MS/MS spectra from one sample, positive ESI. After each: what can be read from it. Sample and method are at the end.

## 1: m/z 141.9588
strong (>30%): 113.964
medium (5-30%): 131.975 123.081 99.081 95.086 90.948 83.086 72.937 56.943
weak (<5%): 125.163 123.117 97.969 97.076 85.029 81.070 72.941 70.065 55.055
Reads as iron adduct ion (FeC3H4NO2+). (p = 0.97). It comes off at 253 s.

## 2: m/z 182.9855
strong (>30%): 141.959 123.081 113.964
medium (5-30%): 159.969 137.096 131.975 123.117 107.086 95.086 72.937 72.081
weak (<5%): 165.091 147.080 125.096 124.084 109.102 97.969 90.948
Reads as iron adduct ion (FeC5H7N2O2+). (p = 0.75). It comes off at 254 s.

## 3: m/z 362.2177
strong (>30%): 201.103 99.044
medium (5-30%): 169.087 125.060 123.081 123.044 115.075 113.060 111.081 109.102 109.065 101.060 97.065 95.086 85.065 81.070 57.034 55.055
Tentative composition C17H32NO7+. This scan alone may not settle the call. (p = 0.75). It comes off at 255 s.
Peak assignments: 55.055: C4H7+; 57.034: C3H5O+; 81.070: C6H9+; 85.065: C5H9O+; 95.086: C7H11+; 97.065: C6H9O+; 99.044: C5H7O2+; 101.060: C5H9O2+; 109.065: C7H9O+; 109.102: C8H13+; 111.081: C7H11O+; 113.060: C6H9O2+; 115.075: C6H11O2+; 123.044: C7H7O2+; 125.060: C7H9O2+; 169.087: C9H13O3+

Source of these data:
Sample origin: Homo sapiens
Acquired on: Q Exactive
Preparation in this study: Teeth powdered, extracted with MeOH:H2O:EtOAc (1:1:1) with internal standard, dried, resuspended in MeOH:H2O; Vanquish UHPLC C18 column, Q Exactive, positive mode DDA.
Treatment: peroxymonosulfate bleaching
Material: tooth crown (enamel and dentin)
Method: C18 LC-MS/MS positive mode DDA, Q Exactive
Project: phase 3 300 human teeth samples
Keywords: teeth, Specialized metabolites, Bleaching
